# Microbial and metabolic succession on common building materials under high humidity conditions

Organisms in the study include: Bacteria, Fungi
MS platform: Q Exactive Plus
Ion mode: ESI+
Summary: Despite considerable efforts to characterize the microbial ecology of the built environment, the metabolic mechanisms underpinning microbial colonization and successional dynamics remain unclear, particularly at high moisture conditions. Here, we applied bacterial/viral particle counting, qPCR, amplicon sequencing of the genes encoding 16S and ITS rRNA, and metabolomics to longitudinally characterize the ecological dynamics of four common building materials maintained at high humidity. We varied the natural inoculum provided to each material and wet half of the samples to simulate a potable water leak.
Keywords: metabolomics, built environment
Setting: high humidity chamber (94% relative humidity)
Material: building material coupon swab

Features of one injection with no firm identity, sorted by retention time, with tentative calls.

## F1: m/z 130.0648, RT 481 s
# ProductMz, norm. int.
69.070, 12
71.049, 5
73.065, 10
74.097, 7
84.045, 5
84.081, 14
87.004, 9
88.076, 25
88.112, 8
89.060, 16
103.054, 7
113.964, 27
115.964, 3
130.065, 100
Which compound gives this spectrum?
Ion formula probably C9H8N+. The call may need more than this one scan.

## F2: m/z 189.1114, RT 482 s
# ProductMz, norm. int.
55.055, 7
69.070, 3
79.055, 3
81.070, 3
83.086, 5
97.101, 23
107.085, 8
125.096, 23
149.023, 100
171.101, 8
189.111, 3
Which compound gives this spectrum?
[M+H]+ of C9H16O4; best candidate, uncertain: Azelaic acid, O=C(O)CCCCCCCC(=O)O. Much of the strong signal is not assigned to this ion.

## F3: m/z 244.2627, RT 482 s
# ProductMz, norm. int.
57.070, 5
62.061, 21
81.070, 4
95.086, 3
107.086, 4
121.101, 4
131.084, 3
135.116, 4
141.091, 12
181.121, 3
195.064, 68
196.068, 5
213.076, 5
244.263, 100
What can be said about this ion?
Ion C15H34NO+, likely [M+H]+ of C15H33NO; structure open.

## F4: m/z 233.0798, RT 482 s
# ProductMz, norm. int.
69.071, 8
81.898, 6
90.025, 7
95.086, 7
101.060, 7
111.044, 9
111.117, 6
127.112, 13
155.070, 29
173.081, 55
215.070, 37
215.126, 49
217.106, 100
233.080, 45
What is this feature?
The ion is C13H13O4+. A better scan would help confirm this.

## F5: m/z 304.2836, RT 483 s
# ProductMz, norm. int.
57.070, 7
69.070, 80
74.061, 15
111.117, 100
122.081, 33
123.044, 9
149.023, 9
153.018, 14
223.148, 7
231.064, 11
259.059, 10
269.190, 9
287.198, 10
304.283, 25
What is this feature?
The ion is C17H38NO3+. A better scan would help confirm this. (p = 0.97).
Peaks:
57.070 = C4H9+
69.070 = C5H9+
111.117 = C8H15+
304.283 = C17H38NO3+ (precursor)

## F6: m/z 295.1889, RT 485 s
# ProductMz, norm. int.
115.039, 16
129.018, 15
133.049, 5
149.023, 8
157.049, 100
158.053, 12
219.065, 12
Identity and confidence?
Ion C17H27O4+, likely [M+H]+ of C17H26O4; structure open. (p = 0.73).
Peaks:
115.039 = C5H7O3+
129.018 = C5H5O4+
133.049 = C5H9O4+
149.023 = C8H5O3+
157.049 = C7H9O4+

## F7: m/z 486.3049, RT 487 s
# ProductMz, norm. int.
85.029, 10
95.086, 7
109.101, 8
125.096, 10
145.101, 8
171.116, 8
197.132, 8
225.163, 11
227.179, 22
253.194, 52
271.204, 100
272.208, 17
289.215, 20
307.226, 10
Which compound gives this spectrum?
Ion C25H44NO8+, likely [M+NH4]+ of C25H40O8; structure open.

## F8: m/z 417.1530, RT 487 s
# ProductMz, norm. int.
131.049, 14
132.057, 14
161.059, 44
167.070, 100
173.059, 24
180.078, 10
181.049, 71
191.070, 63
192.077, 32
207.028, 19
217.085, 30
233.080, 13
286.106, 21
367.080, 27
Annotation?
The ion is C22H25O8+. Class: Furanoid lignans. A better scan would help confirm this. (p = 0.92).
Peaks:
131.049 = C9H7O+
132.057 = C9H8O+•
161.059 = C10H9O2+
167.070 = C9H11O3+
173.059 = C11H9O2+
180.078 = C10H12O3+•
181.049 = C9H9O4+
191.070 = C11H11O3+
192.077 = C11H12O3+•
207.028 = C10H7O5+
217.085 = C13H13O3+
233.080 = C13H13O4+

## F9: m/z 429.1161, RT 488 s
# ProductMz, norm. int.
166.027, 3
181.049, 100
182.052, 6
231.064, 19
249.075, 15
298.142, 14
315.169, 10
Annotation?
Ion C22H21O9+, likely [M+H]+ of C22H20O9; structure open. Class: Azaphilones. (p = 0.86).
Peaks:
181.049 = C9H9O4+
231.064 = C13H11O4+
249.075 = C13H13O5+
Candidates, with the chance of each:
6% COc1c(O)c(O)cc(C)c1C(=O)OC1CC2=C(COC(C=CC(=O)O)=C2)C(=O)C1(C)O as [M+H-H2O]+
6% COc1c(O)c(O)cc(C)c1C(=O)OC1(C)C(=O)C=C2C=C(C=CCO)OC=C2C1=O as [M+H]+ (in silico)
88% other

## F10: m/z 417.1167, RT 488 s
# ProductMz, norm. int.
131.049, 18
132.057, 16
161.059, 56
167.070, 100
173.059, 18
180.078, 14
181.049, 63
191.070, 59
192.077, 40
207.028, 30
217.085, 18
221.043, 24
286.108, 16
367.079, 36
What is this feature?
Tentatively Cleomiscosin C, COc1cc(C2Oc3c(OC)cc4ccc(=O)oc4c3OC2CO)cc(OC)c1O or a related isomer (C21H20O9, [M+H]+). (p = 0.52).
Peaks:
131.049 = C9H7O+
132.057 = C9H8O+•
161.059 = C10H9O2+
167.070 = C9H11O3+
173.059 = C11H9O2+
180.078 = C10H12O3+•
181.049 = C9H9O4+
191.070 = C11H11O3+
192.077 = C11H12O3+•
207.028 = C10H7O5+
217.085 = C13H13O3+
221.043 = C11H9O5+
367.079 = C20H15O7+ loss of CH6O2
Candidates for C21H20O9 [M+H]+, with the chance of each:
16% Cleomiscosin C, COc1cc(C2Oc3c(OC)cc4ccc(=O)oc4c3OC2CO)cc(OC)c1O
4% Aleuritin, COc1cc(C2Oc3c(OC)cc4oc(=O)ccc4c3OC2CO)cc(OC)c1O
4% Clemiscosin D, COc1cc(C2Oc3c(c(OC)cc4ccc(=O)oc34)OC2CO)cc(OC)c1O
76% other

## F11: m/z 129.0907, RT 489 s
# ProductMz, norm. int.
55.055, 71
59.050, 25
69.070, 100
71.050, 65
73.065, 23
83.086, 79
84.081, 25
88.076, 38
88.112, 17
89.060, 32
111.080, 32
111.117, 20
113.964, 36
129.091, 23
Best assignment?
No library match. No formula scored well. Mass differences fit H2O to 111.080, CH2O2 to 83.086, C2H4O2 to 69.070. By mass alone: 89.060 C4H9O2+, 88.076 C4H10NO+, 84.081 C5H10N+, 83.086 C6H11+, 73.065 C4H9O+, 71.050 C4H7O+, 69.070 C5H9+, 59.050 C3H7O+, 55.055 C4H7+. Commonly read as 89.060 (polyethylene glycol unit), 84.081 (lysine or pipecolate immonium), though other structures fit.

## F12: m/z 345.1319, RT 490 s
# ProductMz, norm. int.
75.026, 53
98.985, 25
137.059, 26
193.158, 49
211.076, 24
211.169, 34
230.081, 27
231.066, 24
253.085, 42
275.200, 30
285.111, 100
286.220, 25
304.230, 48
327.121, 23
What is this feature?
The ion is C19H21O6+.

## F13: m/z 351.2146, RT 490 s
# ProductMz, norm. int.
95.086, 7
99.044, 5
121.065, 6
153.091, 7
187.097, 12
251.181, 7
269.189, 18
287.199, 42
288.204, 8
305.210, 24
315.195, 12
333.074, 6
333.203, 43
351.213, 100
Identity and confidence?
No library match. No formula scored well. Mass differences fit 2 H2O to 315.195, CH2O2 to 305.210, CH2O2 + H2O to 287.199. By mass alone: 121.065 C8H9O+, 99.044 C5H7O2+, 95.086 C7H11+.

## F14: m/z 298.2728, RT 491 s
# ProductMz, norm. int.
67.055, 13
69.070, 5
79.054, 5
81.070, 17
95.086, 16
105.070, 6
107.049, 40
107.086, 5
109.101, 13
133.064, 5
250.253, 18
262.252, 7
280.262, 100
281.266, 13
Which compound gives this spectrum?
A weak lead: SPB 18:2;O2, C18H35NO2, [M+H]+. (p = 0.54).
Peaks:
67.055 = C5H7+
69.070 = C5H9+
79.054 = C6H7+
81.070 = C6H9+
95.086 = C7H11+
105.070 = C8H9+
107.049 = C7H7O+
107.086 = C8H11+
109.101 = C8H13+
250.253 = C17H32N+ loss of CH4O2
262.252 = C18H32N+ loss of 2 H2O
280.262 = C18H34NO+ loss of H2O

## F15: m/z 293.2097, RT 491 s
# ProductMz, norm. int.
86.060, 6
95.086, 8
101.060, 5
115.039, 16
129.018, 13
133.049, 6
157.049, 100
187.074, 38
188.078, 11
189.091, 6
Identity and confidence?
The ion is C18H29O3+. This ion alone may not settle the call. Much of the strong signal is not assigned to this ion.

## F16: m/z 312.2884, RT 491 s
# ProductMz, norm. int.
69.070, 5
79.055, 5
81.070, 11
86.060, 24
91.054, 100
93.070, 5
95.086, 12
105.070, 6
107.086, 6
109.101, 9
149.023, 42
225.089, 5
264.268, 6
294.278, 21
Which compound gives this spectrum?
The ion is C19H38NO2+. A better scan would help confirm this. (p = 0.93).
Peaks:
69.070 = C5H9+
79.055 = C6H7+
81.070 = C6H9+
86.060 = C4H8NO+
91.054 = C7H7+
93.070 = C7H9+
95.086 = C7H11+
105.070 = C8H9+
107.086 = C8H11+
109.101 = C8H13+
264.268 = C18H34N+ loss of CH4O2
294.278 = C19H36NO+ loss of H2O

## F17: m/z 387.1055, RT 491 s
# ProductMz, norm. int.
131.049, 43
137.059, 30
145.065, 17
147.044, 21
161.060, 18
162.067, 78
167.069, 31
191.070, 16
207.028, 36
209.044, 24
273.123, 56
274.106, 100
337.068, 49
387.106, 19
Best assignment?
The ion is C20H19O8+. Class: Coumarinolignans. (p = 1.00).
Peaks:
131.049 = C9H7O+
137.059 = C8H9O2+
145.065 = C10H9O+
147.044 = C9H7O2+
161.060 = C10H9O2+
162.067 = C10H10O2+•
167.069 = C9H11O3+
191.070 = C11H11O3+
207.028 = C10H7O5+
209.044 = C10H9O5+
387.106 = C20H19O8+ (precursor)

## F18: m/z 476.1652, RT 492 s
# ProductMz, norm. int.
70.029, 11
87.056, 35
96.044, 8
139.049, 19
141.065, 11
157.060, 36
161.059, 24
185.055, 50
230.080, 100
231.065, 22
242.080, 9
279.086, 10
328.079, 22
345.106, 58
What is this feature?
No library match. Candidate ion formulas, none certain: C22H26N3O9+ (score 0.18, explains 92%). By mass alone: 157.060 C6H9N2O3+, 141.065 C6H9N2O2+, 96.044 C5H6NO+, 87.056 C3H7N2O+, 70.029 C3H4NO+.

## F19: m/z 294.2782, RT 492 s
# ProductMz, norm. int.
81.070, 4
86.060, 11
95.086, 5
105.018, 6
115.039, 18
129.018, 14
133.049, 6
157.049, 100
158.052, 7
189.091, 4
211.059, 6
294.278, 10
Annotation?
The ion is C19H36NO+. A better scan would help confirm this. Much of the strong signal is not assigned to this ion.

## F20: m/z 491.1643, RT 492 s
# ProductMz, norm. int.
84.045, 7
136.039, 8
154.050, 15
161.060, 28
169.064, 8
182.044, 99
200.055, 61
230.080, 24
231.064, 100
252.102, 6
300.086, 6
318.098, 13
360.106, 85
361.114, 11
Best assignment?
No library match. Candidate ion formulas, none certain: C23H27N2O10+ (score 0.35, explains 98%). By mass alone: 154.050 C7H8NO3+, 84.045 C4H6NO+.

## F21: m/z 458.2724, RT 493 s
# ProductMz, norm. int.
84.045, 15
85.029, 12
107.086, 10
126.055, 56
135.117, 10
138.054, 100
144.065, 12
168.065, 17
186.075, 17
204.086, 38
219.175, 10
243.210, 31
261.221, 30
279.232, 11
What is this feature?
Ion formula probably C23H40NO8+. The call may need more than this one scan. (p = 0.56).
Peaks:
85.029 = C4H5O2+
107.086 = C8H11+
135.117 = C10H15+
168.065 = C8H10NO3+
186.075 = C8H12NO4+
204.086 = C8H14NO5+
219.175 = C15H23O+
243.210 = C18H27+
261.221 = C18H29O+
279.232 = C18H31O2+

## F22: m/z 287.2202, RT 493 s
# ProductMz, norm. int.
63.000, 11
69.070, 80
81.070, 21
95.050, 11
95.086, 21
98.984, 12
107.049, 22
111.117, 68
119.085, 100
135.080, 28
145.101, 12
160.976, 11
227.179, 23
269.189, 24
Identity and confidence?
Ion C16H31O4+, likely [M+H]+ of C16H30O4; structure open. (p = 0.78).
Peaks:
69.070 = C5H9+
81.070 = C6H9+
95.050 = C6H7O+
95.086 = C7H11+
107.049 = C7H7O+
111.117 = C8H15+
119.085 = C9H11+
135.080 = C9H11O+
145.101 = C11H13+

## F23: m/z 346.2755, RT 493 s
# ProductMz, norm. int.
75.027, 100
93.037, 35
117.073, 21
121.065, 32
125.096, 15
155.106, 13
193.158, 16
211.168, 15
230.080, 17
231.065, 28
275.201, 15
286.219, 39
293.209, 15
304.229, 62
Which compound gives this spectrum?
Ion formula probably C19H40NO2S+. A better scan would help confirm this. (p = 0.67).
Peaks:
75.027 = C3H7S+
93.037 = C3H9OS+
117.073 = C6H13S+
121.065 = C8H9O+
125.096 = C8H13O+
155.106 = C9H15O2+
211.168 = C13H23O2+
286.219 = C16H32NOS+ loss of C3H8O
304.229 = C16H34NO2S+ loss of C3H6

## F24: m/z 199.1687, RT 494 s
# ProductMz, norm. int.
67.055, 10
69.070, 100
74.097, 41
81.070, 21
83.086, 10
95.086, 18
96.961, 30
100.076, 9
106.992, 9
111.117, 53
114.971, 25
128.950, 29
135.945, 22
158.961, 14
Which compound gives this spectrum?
Ion C12H23O2+, likely [M+H]+ of C12H22O2; structure open. (p = 0.87).
Peaks:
67.055 = C5H7+
69.070 = C5H9+
81.070 = C6H9+
83.086 = C6H11+
95.086 = C7H11+
111.117 = C8H15+ loss of C4H8O2

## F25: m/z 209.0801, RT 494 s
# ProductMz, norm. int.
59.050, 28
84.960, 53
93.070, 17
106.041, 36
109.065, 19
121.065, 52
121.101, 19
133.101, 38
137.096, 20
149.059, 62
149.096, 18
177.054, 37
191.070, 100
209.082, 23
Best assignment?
Ion C11H13O4+, likely [M+H]+ of C11H12O4; structure open. A better scan would help confirm this. (p = 0.72).
Peaks:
59.050 = C3H7O+
93.070 = C7H9+
106.041 = C7H6O+•
109.065 = C7H9O+
121.065 = C8H9O+ loss of C3H4O3
121.101 = C9H13+ loss of C2O4
137.096 = C9H13O+ loss of C2O3
149.059 = C9H9O2+ loss of C2H4O2
177.054 = C10H9O3+ loss of CH4O
191.070 = C11H11O3+ loss of H2O
209.082 = C11H13O4+ (precursor)

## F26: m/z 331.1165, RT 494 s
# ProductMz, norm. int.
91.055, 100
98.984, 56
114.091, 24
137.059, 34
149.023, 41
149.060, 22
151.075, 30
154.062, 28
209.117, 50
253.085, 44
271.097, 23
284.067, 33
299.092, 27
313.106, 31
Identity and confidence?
Ion C18H19O6+, likely [M+H]+ of C18H18O6; structure open. (p = 0.78).
Peaks:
91.055 = C7H7+
137.059 = C8H9O2+
149.023 = C8H5O3+
149.060 = C9H9O2+
151.075 = C9H11O2+
154.062 = C8H10O3+•
253.085 = C16H13O3+ loss of C2H6O3
271.097 = C16H15O4+ loss of C2H4O2
284.067 = C16H12O5+•
299.092 = C17H15O5+ loss of CH4O
313.106 = C18H17O5+ loss of H2O
Candidates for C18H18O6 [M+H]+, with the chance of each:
11% 3,4-bis(4-hydroxy-3-methoxyphenyl)oxolan-2-one, COc1cc(C2COC(=O)C2c2ccc(O)c(OC)c2)ccc1O
89% other

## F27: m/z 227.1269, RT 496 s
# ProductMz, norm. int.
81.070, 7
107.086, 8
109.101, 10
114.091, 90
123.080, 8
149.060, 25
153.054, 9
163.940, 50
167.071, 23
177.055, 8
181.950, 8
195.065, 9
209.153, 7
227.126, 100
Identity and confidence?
Ion C12H19O4+, likely [M+H]+ of C12H18O4; structure open.

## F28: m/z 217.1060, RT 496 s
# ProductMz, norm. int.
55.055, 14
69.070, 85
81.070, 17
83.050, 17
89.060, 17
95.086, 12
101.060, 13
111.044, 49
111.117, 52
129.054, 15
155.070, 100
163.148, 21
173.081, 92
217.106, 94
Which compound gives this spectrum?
Ion C10H17O5+, likely [M+H]+ of C10H16O5; structure open. (p = 0.85).
Peaks:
55.055 = C4H7+
69.070 = C5H9+
81.070 = C6H9+
83.050 = C5H7O+
89.060 = C4H9O2+
95.086 = C7H11+
101.060 = C5H9O2+
111.044 = C6H7O2+
111.117 = C8H15+
129.054 = C6H9O3+ loss of C4H8O2
155.070 = C8H11O3+ loss of C2H6O2
173.081 = C8H13O4+ loss of C2H4O
217.106 = C10H17O5+ (precursor)
Candidates, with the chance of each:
30% Lactone G (AA-DEG), O=C1CCCCC(=O)OCCOCCO1 as [M+H]+
10% bis(2-hydroxyethyl) hexanedioate, O=C(CCCCC(=O)OCCO)OCCO as [M+H-H2O]+
3% 6-[2-(2-hydroxyethoxy)ethoxy]-6-oxohexanoic acid, O=C(O)CCCCC(=O)OCCOCCO as [M+H-H2O]+
57% other

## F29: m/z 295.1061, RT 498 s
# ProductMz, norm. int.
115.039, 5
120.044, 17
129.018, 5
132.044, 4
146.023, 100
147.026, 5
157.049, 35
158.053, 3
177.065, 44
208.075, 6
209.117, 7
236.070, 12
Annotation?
Likely cyclopenin, CN1C(=O)c2ccccc2N=C(O)C12OC2c1ccccc1 (C17H14N2O3, [M+H]+). Class: Benzodiazepines. (p = 0.76).
Peaks:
115.039 = C5H7O3+
120.044 = C7H6NO+
177.065 = C9H9N2O2+
208.075 = C14H10NO+ loss of C3H5NO2
236.070 = C15H10NO2+ loss of C2H5NO
Candidates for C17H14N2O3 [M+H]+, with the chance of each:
76% cyclopenin, CN1C(=O)c2ccccc2N=C(O)C12OC2c1ccccc1
24% other
